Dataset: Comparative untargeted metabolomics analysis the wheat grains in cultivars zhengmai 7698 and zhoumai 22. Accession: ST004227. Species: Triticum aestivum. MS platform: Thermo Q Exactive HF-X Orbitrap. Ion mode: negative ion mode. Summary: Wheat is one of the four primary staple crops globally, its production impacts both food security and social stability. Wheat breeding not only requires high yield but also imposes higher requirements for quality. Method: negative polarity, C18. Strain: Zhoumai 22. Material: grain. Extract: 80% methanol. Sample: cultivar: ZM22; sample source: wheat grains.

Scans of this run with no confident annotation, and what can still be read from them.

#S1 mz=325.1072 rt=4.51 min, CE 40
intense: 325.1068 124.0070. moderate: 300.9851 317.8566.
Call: Ion formula C11H21N2O7S-; adduct and structure open. A better scan would help confirm this.

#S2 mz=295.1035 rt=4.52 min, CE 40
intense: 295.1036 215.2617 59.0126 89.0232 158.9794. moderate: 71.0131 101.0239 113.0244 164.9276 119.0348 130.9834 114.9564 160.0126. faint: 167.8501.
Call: Formula: undetermined. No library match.

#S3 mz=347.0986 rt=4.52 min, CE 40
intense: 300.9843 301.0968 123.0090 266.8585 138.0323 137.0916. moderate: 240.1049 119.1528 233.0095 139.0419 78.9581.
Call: Ion formula C14H19O10-; adduct and structure open. A better scan would help confirm this. Some main peaks are unassigned, so the spectrum may be mixed.

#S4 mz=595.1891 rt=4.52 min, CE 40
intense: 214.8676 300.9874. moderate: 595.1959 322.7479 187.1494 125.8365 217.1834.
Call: Ion formula C24H35O17-; adduct and structure open. A better scan would help confirm this. Some main peaks are unassigned, so the spectrum may be mixed.

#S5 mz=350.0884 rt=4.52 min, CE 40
intense: 144.0445 [C9H6NO-] 215.2469. moderate: 215.1917 333.6678 117.1173 52.9094.
Call: Best ion formula, uncertain: C16H16NO8-. A better scan would help confirm this. (p = 0.77)

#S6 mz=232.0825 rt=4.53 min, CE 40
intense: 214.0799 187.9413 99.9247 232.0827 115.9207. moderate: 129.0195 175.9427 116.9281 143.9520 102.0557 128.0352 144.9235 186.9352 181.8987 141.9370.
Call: Likely inorganic or metal-containing ion. (p = 0.80) The spectrum may be mixed.

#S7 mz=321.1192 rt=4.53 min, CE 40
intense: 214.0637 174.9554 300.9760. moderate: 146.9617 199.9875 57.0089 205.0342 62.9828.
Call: Best ion formula, uncertain: C13H21O9-. This ion alone may not settle the call. Some main peaks are unassigned, so the spectrum may be mixed. The spectrum may be mixed.

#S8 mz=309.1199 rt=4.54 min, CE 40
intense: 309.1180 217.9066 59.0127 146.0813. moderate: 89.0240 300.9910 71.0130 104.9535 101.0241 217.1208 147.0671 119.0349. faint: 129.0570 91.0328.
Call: Best ion formula, uncertain: C12H21O9-. A better scan would help confirm this.

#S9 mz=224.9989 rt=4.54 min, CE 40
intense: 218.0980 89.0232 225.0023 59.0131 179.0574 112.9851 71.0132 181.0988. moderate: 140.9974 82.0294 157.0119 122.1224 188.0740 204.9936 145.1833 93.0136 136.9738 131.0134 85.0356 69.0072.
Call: Formula: undetermined. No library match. The spectrum may be mixed.

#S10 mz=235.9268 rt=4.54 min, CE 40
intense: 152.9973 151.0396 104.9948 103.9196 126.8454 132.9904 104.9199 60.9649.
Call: Likely inorganic or metal-containing ion. A better scan would help confirm this. (p = 0.78)

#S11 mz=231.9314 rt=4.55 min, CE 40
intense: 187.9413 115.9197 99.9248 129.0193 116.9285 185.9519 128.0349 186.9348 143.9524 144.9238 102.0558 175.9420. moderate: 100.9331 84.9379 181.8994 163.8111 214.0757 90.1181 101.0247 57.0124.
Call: Likely inorganic or metal-containing ion. (p = 0.80)

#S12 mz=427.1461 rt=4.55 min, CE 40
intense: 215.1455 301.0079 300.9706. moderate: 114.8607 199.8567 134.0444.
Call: Best ion formula, uncertain: C16H27O13-. A better scan would help confirm this.

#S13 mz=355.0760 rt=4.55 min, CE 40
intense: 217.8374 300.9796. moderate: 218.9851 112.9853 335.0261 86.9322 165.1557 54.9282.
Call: Likely inorganic or metal-containing ion. (p = 0.65)

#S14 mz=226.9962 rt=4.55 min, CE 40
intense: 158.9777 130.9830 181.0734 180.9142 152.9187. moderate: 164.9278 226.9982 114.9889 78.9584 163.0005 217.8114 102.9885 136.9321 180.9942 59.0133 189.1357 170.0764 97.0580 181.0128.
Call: Likely inorganic or metal-containing ion. (p = 0.80) The spectrum may be mixed.

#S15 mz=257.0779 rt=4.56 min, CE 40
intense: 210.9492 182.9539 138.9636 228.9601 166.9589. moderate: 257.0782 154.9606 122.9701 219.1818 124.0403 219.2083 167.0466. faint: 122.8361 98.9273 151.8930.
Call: Likely inorganic or metal-containing ion. (p = 0.80) The spectrum may be mixed.

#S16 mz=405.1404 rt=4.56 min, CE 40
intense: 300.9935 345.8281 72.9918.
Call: Best ion formula, uncertain: C17H25O11-. Some main peaks are unassigned, so the spectrum may be mixed.

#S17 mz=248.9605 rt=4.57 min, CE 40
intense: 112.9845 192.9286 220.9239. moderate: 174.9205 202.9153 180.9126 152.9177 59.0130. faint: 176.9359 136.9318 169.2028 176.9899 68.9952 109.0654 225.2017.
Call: Likely inorganic or metal-containing ion. (p = 0.80)

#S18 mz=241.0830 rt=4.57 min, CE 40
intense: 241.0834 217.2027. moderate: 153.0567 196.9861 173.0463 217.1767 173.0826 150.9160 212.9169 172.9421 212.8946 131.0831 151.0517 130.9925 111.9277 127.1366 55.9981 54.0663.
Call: Likely inorganic or metal-containing ion. A better scan would help confirm this. (p = 0.78)

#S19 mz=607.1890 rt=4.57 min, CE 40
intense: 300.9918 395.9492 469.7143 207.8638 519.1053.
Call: Best ion formula, uncertain: C25H35O17-. This ion alone may not settle the call. Some main peaks are unassigned, so the spectrum may be mixed.
